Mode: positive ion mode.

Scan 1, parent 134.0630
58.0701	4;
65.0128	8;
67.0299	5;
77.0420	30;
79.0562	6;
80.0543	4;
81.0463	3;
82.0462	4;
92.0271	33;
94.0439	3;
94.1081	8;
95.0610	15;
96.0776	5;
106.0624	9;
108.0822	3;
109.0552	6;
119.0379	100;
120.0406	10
Formula: undetermined. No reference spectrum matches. Retention time: 39 s.

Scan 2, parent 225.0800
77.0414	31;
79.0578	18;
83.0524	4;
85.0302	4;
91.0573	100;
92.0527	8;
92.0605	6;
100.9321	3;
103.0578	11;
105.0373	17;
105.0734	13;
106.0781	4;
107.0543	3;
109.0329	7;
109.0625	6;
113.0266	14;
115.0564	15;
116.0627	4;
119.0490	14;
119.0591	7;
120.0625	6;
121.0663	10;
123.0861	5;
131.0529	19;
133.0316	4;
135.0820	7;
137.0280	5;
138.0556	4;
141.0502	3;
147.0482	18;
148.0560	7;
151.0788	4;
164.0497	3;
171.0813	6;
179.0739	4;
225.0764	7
By mass alone: 135.0820 C9H11O+, 121.0663 C8H9O+. Formula: undetermined. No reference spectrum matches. Retention time: 75 s.

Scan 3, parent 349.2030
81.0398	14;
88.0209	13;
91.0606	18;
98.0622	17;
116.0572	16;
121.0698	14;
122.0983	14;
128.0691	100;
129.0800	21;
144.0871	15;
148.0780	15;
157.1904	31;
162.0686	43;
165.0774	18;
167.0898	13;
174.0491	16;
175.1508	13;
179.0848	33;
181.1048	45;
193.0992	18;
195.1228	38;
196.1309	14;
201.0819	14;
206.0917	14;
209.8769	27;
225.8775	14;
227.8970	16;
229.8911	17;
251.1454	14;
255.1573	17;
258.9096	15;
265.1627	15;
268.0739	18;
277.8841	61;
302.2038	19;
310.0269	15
Ion formula probably C20H29O5+. Some main peaks are unassigned, so the spectrum may be mixed. Retention time: 81 s.

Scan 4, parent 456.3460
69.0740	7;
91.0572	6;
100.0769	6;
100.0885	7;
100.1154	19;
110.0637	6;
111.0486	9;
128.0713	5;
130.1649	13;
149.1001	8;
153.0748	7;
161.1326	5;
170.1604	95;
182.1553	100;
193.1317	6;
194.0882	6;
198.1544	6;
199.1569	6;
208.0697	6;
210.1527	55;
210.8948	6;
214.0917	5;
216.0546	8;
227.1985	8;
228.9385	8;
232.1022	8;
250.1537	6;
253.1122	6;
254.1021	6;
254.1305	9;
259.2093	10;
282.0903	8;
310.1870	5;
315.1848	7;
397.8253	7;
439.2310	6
By mass alone: 128.0713 C6H10NO2+, 100.0769 C5H10NO+. Formula: undetermined. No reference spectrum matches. Retention time: 81 s.

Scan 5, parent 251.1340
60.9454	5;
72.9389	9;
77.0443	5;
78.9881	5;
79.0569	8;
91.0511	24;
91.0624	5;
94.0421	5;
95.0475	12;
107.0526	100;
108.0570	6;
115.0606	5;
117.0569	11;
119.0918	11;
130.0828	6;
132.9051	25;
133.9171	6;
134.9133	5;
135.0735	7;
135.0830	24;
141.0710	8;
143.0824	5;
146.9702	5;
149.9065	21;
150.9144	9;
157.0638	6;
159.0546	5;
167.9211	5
Losses from the precursor: C5H8O4 to 119.0918. By mass alone: 143.0824 C6H11N2O2+. Formula: undetermined. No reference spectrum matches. Retention time: 149 s.

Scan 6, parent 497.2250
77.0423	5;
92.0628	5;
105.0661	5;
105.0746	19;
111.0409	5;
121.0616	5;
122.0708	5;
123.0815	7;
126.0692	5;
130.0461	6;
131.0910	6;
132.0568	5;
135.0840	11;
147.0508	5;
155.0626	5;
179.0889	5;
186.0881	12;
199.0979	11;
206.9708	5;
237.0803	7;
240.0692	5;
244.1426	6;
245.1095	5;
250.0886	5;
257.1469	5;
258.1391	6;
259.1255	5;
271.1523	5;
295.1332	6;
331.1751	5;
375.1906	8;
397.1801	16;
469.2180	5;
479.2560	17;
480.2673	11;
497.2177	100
By mass alone: 123.0815 C8H11O+, 105.0661 C3H9N2O2+. Formula: undetermined. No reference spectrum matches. Retention time: 182 s.

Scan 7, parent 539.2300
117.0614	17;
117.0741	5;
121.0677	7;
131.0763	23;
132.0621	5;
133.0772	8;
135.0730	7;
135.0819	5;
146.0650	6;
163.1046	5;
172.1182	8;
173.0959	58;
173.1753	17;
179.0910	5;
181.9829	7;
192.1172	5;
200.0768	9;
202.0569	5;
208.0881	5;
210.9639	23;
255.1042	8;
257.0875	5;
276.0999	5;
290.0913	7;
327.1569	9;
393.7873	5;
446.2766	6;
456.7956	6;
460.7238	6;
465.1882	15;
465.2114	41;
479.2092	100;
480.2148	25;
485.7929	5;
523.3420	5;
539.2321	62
Losses from the precursor: C2H4O2 to 479.2092. By mass alone: 133.0772 C8H9N2+. Formula: undetermined. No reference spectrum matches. Retention time: 286 s.

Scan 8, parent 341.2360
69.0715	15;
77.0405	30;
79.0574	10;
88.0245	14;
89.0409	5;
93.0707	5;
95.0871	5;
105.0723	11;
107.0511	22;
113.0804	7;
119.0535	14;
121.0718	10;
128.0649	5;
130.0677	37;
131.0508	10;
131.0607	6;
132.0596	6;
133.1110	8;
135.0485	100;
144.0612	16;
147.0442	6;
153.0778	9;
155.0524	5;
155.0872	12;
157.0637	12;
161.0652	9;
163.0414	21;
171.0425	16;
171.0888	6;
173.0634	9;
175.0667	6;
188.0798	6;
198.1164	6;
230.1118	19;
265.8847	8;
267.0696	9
By mass alone: 131.0607 C8H7N2+, 93.0707 C7H9+. Formula: undetermined. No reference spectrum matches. Retention time: 296 s.

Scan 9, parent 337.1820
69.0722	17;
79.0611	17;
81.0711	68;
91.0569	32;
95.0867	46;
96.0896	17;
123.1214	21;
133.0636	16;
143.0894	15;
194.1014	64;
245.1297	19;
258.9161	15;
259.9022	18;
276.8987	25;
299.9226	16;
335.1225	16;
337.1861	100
By mass alone: 95.0867 C7H11+, 81.0711 C6H9+. Formula: undetermined. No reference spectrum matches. Retention time: 401 s.

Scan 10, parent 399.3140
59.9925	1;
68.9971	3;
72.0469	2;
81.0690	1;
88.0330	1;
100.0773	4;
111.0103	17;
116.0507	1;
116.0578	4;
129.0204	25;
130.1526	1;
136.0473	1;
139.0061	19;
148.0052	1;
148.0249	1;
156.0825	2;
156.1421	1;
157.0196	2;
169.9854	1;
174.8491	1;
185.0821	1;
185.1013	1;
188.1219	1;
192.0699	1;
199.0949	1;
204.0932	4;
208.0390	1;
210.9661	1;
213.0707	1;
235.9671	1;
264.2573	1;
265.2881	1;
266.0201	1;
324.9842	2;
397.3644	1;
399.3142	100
By mass alone: 156.0825 C11H10N+, 116.0507 C8H6N+. Formula: undetermined. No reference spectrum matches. Retention time: 482 s.

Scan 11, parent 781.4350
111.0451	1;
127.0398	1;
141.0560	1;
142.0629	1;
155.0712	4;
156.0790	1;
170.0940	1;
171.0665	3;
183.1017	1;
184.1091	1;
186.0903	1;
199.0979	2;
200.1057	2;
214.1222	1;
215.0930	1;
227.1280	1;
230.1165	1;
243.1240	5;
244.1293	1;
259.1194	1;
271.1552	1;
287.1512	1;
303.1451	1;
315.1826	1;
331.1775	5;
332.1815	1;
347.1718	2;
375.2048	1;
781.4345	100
By mass alone: 155.0712 C8H11O3+, 141.0560 C7H9O3+, 127.0398 C6H7O3+, 111.0451 C6H7O2+. Formula: undetermined. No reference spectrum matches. Retention time: 487 s.

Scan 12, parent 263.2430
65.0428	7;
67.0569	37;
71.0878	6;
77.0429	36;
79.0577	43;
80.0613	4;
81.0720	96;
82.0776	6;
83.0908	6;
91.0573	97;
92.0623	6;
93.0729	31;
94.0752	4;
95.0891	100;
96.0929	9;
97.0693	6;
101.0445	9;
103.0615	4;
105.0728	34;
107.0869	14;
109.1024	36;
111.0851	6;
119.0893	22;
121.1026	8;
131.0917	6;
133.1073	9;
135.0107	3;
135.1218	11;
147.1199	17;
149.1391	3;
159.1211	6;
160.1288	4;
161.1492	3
Formula: undetermined. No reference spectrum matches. Retention time: 501 s.

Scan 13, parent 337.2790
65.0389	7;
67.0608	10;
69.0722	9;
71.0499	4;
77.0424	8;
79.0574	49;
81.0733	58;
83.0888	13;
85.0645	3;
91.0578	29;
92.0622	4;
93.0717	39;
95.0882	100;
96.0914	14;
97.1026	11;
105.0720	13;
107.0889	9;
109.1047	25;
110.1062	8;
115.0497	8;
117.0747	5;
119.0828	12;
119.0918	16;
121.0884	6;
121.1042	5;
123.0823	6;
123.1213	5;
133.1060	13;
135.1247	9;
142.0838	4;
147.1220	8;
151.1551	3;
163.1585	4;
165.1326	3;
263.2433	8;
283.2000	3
By mass alone: 97.1026 C7H13+, 65.0389 C5H5+. Formula: undetermined. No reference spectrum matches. Retention time: 501 s.

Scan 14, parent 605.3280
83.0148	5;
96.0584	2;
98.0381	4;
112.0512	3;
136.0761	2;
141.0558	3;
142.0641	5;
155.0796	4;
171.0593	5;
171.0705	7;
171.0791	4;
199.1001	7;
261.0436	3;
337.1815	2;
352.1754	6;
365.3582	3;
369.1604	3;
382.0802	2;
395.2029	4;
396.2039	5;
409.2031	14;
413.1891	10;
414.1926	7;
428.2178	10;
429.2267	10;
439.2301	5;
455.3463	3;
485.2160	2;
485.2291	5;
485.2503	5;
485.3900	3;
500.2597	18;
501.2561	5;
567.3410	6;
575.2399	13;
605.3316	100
By mass alone: 141.0558 C7H9O3+, 112.0512 C4H6N3O+. Formula: undetermined. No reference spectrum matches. Retention time: 508 s.

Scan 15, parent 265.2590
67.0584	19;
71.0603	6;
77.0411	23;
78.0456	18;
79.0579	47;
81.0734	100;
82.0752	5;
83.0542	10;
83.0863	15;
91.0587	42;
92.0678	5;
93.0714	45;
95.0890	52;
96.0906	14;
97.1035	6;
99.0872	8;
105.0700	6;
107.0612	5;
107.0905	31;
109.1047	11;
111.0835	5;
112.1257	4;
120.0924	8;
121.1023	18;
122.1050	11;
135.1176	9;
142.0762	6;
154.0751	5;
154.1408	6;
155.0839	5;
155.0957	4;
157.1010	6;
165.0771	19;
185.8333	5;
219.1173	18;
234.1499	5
Formula: undetermined. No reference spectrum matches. Retention time: 589 s.

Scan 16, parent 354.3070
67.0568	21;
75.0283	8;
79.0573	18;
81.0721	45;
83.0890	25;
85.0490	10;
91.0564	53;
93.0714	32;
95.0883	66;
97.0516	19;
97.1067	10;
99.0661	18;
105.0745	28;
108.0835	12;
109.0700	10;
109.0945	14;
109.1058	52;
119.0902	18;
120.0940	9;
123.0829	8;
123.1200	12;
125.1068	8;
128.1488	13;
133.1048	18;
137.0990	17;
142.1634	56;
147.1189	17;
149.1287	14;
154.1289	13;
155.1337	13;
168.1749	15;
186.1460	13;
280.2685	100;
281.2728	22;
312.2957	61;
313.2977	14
Losses from the precursor: C2H2O to 312.2957. By mass alone: 149.1287 C6H17N2O2+, 97.0516 C3H5N4+. Formula: undetermined. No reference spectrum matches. Retention time: 648 s.

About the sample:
Sample origin: Bacillus velezensis and Gaeumannomyces graminis
Instrument: Xevo G2 Q-Tof
Preparation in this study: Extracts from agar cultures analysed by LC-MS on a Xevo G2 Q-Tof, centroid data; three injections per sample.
Treatment: co-culture with G. graminis
Setting: co-culture zone, pathogen side
Study: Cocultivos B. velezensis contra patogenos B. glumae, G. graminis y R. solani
